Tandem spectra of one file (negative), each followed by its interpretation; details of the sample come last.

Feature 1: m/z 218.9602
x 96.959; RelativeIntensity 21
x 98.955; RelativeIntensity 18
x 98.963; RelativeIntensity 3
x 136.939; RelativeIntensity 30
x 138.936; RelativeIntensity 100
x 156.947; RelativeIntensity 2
Reads as inorganic or metal-containing ion. Estimated probability 0.65. The spectrum may be mixed. Observed at 14.6 min. Collision energy 35.

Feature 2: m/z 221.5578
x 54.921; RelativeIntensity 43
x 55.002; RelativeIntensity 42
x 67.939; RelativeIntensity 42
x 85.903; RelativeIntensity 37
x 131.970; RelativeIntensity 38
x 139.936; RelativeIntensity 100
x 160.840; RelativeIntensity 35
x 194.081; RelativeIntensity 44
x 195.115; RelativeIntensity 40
Reads as inorganic or metal-containing ion. Estimated probability 0.65. Observed at 14.7 min. Collision energy 35.

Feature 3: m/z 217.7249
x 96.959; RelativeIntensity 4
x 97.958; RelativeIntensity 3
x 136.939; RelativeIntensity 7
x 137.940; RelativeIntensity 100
Reads as inorganic or metal-containing ion. Estimated probability 0.65. Observed at 14.7 min. Collision energy 35.

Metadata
Mass spectrometer: Q Exactive
Preparation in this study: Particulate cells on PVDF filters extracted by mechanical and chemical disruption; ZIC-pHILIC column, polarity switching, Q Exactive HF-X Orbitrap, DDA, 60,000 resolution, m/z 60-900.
Method: HILIC negative mode DDA
Run type: pooled QC
This injection: chromatography: HILIC; SeQuant ZIC- pHILIC (150 x 2.1mm,5um); material: Marine particulate matter
Title: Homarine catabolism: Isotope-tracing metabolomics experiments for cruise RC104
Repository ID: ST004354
